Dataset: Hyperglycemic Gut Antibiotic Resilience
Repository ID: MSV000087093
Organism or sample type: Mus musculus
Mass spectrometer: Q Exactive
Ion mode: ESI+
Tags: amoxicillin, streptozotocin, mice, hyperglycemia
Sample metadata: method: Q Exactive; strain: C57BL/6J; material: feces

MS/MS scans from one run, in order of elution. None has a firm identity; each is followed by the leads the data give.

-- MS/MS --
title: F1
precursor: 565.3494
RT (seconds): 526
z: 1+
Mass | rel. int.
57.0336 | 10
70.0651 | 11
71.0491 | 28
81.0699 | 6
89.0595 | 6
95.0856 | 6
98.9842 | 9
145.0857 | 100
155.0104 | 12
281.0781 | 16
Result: By mass alone: 95.0856 C7H11+, 89.0595 C4H9O2+, 81.0699 C6H9+, 71.0491 C4H7O+, 70.0651 C4H8N+, 57.0336 C3H5O+.

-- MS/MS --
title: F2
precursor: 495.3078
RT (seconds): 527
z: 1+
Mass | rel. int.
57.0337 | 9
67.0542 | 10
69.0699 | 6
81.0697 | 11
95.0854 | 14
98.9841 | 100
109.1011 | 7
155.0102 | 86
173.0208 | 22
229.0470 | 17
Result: Likely formula C24H47O8P ([M+H]+, ion C24H48O8P+). Class: Glycerophospholipids.
Annotated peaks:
229.0470: C6H14O7P+
173.0208: C3H10O6P+
155.0102: C3H8O5P+
109.1011: C8H13+
98.9841: H4O4P+
95.0854: C7H11+
81.0697: C6H9+
69.0699: C5H9+
67.0542: C5H7+
57.0337: C3H5O+

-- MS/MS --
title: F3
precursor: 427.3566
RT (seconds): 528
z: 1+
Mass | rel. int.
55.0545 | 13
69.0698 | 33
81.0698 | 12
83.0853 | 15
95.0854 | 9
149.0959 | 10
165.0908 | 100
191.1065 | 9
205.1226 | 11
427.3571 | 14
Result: Likely formula C29H46O2 ([M+H]+, ion C29H47O2+). Class: Prenol lipids.
Annotated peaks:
427.3571: precursor
205.1226: C13H17O2+
191.1065: C12H15O2+
165.0908: C10H13O2+
149.0959: C10H13O+
95.0854: C7H11+
83.0853: C6H11+
81.0698: C6H9+
69.0698: C5H9+
55.0545: C4H7+
Chance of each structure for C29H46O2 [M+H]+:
CC(C)=CCCC(C)=CCCC(C)CCCC1(C)CCc2c(C)c(O)c(C)c(C)c2O1 (49%)
other (51%)

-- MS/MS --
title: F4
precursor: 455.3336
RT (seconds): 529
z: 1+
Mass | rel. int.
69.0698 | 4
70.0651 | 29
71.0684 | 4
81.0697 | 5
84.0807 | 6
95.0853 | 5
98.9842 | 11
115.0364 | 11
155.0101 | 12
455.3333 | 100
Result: By mass alone: 95.0853 C7H11+, 84.0807 C5H10N+, 81.0697 C6H9+, 70.0651 C4H8N+, 69.0698 C5H9+. Often a marker: 84.0807 (lysine or pipecolate immonium), 70.0651 (proline immonium); isomers are possible.

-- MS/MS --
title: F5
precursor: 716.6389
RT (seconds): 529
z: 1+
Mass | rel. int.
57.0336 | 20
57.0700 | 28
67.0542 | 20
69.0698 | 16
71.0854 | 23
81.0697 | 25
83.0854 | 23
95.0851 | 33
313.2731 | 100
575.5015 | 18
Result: By mass alone: 95.0851 C7H11+, 83.0854 C6H11+, 81.0697 C6H9+, 71.0854 C5H11+, 69.0698 C5H9+, 67.0542 C5H7+, 57.0700 C4H9+, 57.0336 C3H5O+.

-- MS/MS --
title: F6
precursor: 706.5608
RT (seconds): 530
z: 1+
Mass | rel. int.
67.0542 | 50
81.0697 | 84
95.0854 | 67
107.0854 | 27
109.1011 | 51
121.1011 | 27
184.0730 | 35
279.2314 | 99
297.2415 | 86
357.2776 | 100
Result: By mass alone: 121.1011 C9H13+, 109.1011 C8H13+, 107.0854 C8H11+, 95.0854 C7H11+, 81.0697 C6H9+, 67.0542 C5H7+.

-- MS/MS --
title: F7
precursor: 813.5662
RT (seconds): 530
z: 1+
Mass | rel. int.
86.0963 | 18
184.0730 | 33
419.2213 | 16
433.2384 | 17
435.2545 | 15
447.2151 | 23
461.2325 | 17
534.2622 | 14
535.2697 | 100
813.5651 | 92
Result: By mass alone: 86.0963 C5H12N+.

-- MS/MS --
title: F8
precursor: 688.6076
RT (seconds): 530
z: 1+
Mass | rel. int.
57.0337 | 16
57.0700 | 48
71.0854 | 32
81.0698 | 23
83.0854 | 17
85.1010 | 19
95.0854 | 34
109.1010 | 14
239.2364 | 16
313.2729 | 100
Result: Likely formula C40H78O7 ([M+NH4]+, ion C40H82NO7+). Class: Glycerolipids.
Annotated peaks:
109.1010: C8H13+
95.0854: C7H11+
85.1010: C6H13+
83.0854: C6H11+
81.0698: C6H9+
71.0854: C5H11+
57.0700: C4H9+
57.0337: C3H5O+
Chance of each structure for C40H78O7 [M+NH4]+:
CCCCCCCCCCCCCCCCCC(=O)OCC(O)COCC(O)COC(=O)CCCCCCCCCCCCCCC (in silico) (6%)
CCCCCCCCCCCCCCCCCC(=O)OCC(COC(=O)CCCCCCCCCCCCCCC)OCC(O)CO (4%)
CCCCCCCCCCCCCCCCCC(=O)OCC(CO)OC(CO)COC(=O)CCCCCCCCCCCCCCC (4%)
other (86%)

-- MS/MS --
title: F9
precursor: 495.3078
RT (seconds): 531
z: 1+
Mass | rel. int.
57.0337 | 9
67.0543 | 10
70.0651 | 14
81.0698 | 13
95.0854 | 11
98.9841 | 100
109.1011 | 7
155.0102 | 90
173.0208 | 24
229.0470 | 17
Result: By mass alone: 109.1011 C8H13+, 95.0854 C7H11+, 81.0698 C6H9+, 70.0651 C4H8N+, 67.0543 C5H7+, 57.0337 C3H5O+.

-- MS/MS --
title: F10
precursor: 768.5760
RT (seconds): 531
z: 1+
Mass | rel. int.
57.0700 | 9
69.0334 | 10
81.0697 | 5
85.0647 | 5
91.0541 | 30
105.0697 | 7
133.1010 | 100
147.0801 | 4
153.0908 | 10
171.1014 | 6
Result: Likely formula C47H74O7 ([M+NH4]+, ion C47H78NO7+).
Annotated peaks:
171.1014: C9H15O3+
153.0908: C9H13O2+
147.0801: C10H11O+
133.1010: C10H13+
105.0697: C8H9+
91.0541: C7H7+
85.0647: C5H9O+
81.0697: C6H9+
69.0334: C4H5O+
57.0700: C4H9+
Chance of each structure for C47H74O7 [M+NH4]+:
CCCCCCCCCCCCCCCCCC(=O)OCC(O)C1OC(c2ccc(CCC)cc2)OC2C(CCC)OC(c3ccc(CCC)cc3)OC12 (in silico) (8%)
CCCCCCCCCCCCCCCCCC(=O)OC(CO)C1OC(c2ccc(CCC)cc2)OC2C(CCC)OC(c3ccc(CCC)cc3)OC12 (in silico) (5%)
other (87%)

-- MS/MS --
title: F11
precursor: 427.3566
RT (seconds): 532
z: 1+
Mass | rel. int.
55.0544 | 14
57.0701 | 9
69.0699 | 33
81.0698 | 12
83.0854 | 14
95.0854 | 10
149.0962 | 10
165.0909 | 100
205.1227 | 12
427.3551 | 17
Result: Likely formula C29H46O2 ([M+H]+, ion C29H47O2+). Class: Prenol lipids.
Annotated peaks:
427.3551: precursor
205.1227: C13H17O2+
165.0909: C10H13O2+
149.0962: C10H13O+
95.0854: C7H11+
83.0854: C6H11+
81.0698: C6H9+
69.0699: C5H9+
57.0701: C4H9+
55.0544: C4H7+
Chance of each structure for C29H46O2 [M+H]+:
CC(C)=CCCC(C)=CCCC(C)CCCC1(C)CCc2c(C)c(O)c(C)c(C)c2O1 (49%)
other (51%)

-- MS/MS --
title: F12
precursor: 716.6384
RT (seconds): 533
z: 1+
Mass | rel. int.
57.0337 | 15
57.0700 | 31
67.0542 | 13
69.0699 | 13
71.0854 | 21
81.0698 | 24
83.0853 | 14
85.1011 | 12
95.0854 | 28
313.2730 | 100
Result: By mass alone: 95.0854 C7H11+, 85.1011 C6H13+, 83.0853 C6H11+, 81.0698 C6H9+, 71.0854 C5H11+, 69.0699 C5H9+, 67.0542 C5H7+, 57.0700 C4H9+, 57.0337 C3H5O+.

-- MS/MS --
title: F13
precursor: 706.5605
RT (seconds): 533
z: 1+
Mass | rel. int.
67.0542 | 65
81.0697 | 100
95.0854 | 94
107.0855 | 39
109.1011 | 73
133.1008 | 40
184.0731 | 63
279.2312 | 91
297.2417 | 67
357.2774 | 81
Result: By mass alone: 109.1011 C8H13+, 107.0855 C8H11+, 95.0854 C7H11+, 81.0697 C6H9+, 67.0542 C5H7+.

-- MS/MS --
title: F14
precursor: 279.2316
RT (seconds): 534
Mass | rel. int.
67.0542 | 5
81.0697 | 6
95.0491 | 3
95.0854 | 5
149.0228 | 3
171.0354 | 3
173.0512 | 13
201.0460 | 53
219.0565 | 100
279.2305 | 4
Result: Tentative composition C18H31O2+. This scan alone may not settle the call.

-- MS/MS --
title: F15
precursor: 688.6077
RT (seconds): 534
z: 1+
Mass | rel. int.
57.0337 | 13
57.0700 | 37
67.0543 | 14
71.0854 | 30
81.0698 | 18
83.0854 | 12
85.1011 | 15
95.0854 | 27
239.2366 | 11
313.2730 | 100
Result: Likely formula C40H78O7 ([M+NH4]+, ion C40H82NO7+). Class: Glycerolipids.
Annotated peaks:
239.2366: C16H31O+
95.0854: C7H11+
85.1011: C6H13+
83.0854: C6H11+
81.0698: C6H9+
71.0854: C5H11+
67.0543: C5H7+
57.0700: C4H9+
57.0337: C3H5O+
Chance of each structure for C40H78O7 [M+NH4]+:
CCCCCCCCCCCCCCCCCC(=O)OCC(O)COCC(O)COC(=O)CCCCCCCCCCCCCCC (in silico) (6%)
CCCCCCCCCCCCCCCCCC(=O)OCC(COC(=O)CCCCCCCCCCCCCCC)OCC(O)CO (4%)
CCCCCCCCCCCCCCCCCC(=O)OCC(CO)OC(CO)COC(=O)CCCCCCCCCCCCCCC (4%)
other (86%)
